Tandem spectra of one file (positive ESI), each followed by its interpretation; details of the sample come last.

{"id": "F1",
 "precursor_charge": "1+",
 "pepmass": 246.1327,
 "ions": [[70.0654, 65, "C4H8N+"], [83.0606, 175], [86.0965, 75, "C5H12N+"], [88.0758, 161, "C4H10NO+"], [121.0648, 719, "C8H9O+"], [122.0680, 90], [124.0870, 47], [125.0710, 56], [126.0549, 114, "C6H8NO2+"], [143.1179, 54], [154.1225, 44, "C9H16NO+ (loss of C2H4O4)"], [159.1130, 128], [173.0124, 69], [181.0972, 395], [182.1005, 57], [182.1178, 122, "C10H16NO2+ (loss of CH2O2 + H2O)"], [186.1108, 42], [191.0229, 61], [198.9888, 57], [200.1281, 1000, "C10H18NO3+ (loss of CH2O2)"], [201.1316, 129], [246.1331, 203, "C11H20NO5+ (precursor)"]]}
Interpretation: Likely formula C11H19NO5 ([M+H]+, ion C11H20NO5+). Class: Carboxylic acids and derivatives. A better scan would help confirm this. Confidence 0.72. tR 0.6 min.

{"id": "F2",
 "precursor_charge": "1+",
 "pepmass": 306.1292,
 "ions": [[72.0812, 51, "C4H10N+"], [84.0811, 40], [87.0442, 176, "C4H7O2+"], [95.0105, 154, "C3H4NaO2+"], [97.0650, 45, "C6H9O+"], [102.0548, 50, "C4H8NO2+"], [121.0650, 308, "C8H9O+"], [127.0366, 1000, "C4H8NaO3+"], [148.0606, 125, "C5H10NO4+"], [149.0123, 114], [158.1186, 59, "C8H16NO2+"], [160.0734, 956, "C8H11NNaO+"], [177.0071, 124], [202.0837, 891, "C10H13NNaO2+"], [203.0882, 45], [232.0941, 463, "C11H15NNaO3+ (loss of C3H6O2)"], [232.9646, 58], [233.0981, 44], [260.9589, 52], [270.1096, 115], [288.1439, 40], [306.1308, 665, "C14H21NNaO5+ (precursor)"]]}
Interpretation: Tentative composition C14H21NNaO5+. Confidence 0.79. tR 0.6 min.

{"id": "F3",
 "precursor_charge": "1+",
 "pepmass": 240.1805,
 "ions": [[59.0497, 31], [73.0288, 23], [89.0598, 625, "C4H9O2+"], [90.0630, 30], [105.0335, 66], [107.0703, 63, "C4H11O3+ (piece *OCCOCCO)"], [133.0859, 331], [134.0893, 29], [151.0966, 53, "C6H15O4+ (piece *OCCOCCOCCO)"], [163.0754, 55], [169.0356, 21], [177.1124, 70, "C8H17O4+ (loss of C2H9NO)"], [195.1228, 1000, "C8H19O5+ (loss of C2H7N)"], [196.1262, 98], [197.1282, 20], [221.1289, 23]]}
Interpretation: Likely 3,6,9,12-Tetraoxatetradecan-1-ol, CCOCCOCCOCCOCCO (C10H22O5, [M+NH4]+). Class: Organooxygen compounds. Confidence 0.73. tR 0.6 min.
Ranked candidates for C10H22O5 [M+NH4]+: 3,6,9,12-Tetraoxatetradecan-1-ol, CCOCCOCCOCCOCCO (0.73); something else (0.27)

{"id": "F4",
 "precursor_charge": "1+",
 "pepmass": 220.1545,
 "ions": [[60.0448, 139, "C2H6NO+"], [72.0448, 73, "C3H6NO+"], [85.0648, 75, "C5H9O+"], [86.0965, 138, "C5H12N+"], [87.0442, 155, "C4H7O2+"], [90.0550, 1000, "C3H8NO2+"], [95.0605, 91], [103.0755, 74, "C5H11O2+"], [116.0342, 174, "C4H6NO3+"], [121.0647, 254, "C8H9O+ (loss of C2H13NO3)"], [124.0759, 91, "C7H10NO+ (loss of C3H12O3)"], [132.1020, 138, "C6H14NO2+ (loss of C4H8O2)"], [133.0170, 69], [173.1267, 74], [175.0871, 72], [176.1183, 117], [184.0968, 208], [185.0811, 64], [191.0587, 96], [201.1018, 97], [202.1074, 317], [202.1433, 131, "C10H20NO3+ (loss of H2O)"]]}
Interpretation: Likely formula C10H21NO4 ([M+H]+, ion C10H22NO4+). Confidence 0.79. tR 0.6 min.

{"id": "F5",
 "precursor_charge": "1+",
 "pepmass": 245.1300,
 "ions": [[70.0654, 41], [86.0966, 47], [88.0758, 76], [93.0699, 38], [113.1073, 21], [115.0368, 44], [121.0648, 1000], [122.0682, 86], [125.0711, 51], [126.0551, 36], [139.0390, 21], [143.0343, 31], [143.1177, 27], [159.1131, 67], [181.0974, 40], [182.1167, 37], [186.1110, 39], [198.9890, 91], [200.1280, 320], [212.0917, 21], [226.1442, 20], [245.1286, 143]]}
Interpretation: Small ions: 125.0711 C6H9N2O+, 88.0758 C4H10NO+. tR 0.6 min.

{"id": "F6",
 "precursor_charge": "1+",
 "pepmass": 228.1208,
 "ions": [[70.0655, 157, "C4H8N+"], [74.0062, 33], [84.0446, 117, "C4H6NO+"], [109.0763, 16], [109.1015, 25, "C8H13+"], [116.0706, 185, "C5H10NO2+"], [117.0739, 16], [121.0648, 66, "C8H9O+"], [123.0804, 17, "C8H11O+"], [149.0596, 25], [154.9816, 35], [155.0296, 15], [181.0971, 78], [183.1133, 20], [197.1285, 25], [199.0080, 49], [209.0605, 90], [209.0926, 46], [209.1281, 28], [210.1114, 17], [211.0078, 16], [228.1208, 1000, "C9H19NNaO4+ (precursor)"]]}
Interpretation: Tentative composition C9H19NNaO4+. A better scan would help confirm this. Confidence 0.71. tR 0.6 min.

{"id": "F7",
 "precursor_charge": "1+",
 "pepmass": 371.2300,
 "ions": [[73.0288, 220, "C3H5O2+"], [73.0470, 104], [75.0443, 28], [87.0442, 63, "C4H7O2+"], [89.0598, 1000, "C4H9O2+"], [90.0630, 37], [90.0962, 24], [91.0574, 250], [94.0108, 25], [129.0544, 25], [131.0704, 32], [133.0859, 817, "C6H13O3+"], [140.0681, 366], [152.0710, 28], [157.0831, 54], [177.1124, 160, "C8H17O4+"], [205.0461, 46], [269.9851, 27], [285.0091, 143], [291.9574, 35], [327.2008, 129, "C14H31O8+ (loss of C2H4O)"], [355.0681, 47]]}
Interpretation: Tentatively Octaethylene glycol, OCCOCCOCCOCCOCCOCCOCCOCCO (C16H34O9, [M+H]+). Class: Organooxygen compounds. Confidence 0.50. tR 0.6 min.
Ranked candidates for C16H34O9 [M+H]+: Octaethylene glycol, OCCOCCOCCOCCOCCOCCOCCOCCO (0.50); something else (0.50)

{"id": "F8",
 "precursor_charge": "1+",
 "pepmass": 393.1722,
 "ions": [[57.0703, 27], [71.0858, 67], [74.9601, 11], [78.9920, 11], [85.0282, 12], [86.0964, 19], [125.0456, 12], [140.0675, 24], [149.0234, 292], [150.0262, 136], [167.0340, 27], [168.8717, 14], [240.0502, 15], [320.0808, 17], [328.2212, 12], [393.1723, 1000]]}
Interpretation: Small ions: 86.0964 C5H12N+, 71.0858 C5H11+, 57.0703 C4H9+. tR 0.6 min.

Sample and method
Species: Homo sapiens
MS platform: Q Exactive
This injection: time: day 6; method: C18 reverse phase, positive ESI, Q Exactive; extract: ethanol-water (9:1); material: feces
Tags: SEED, untargeted metabolomics, fecal
Repository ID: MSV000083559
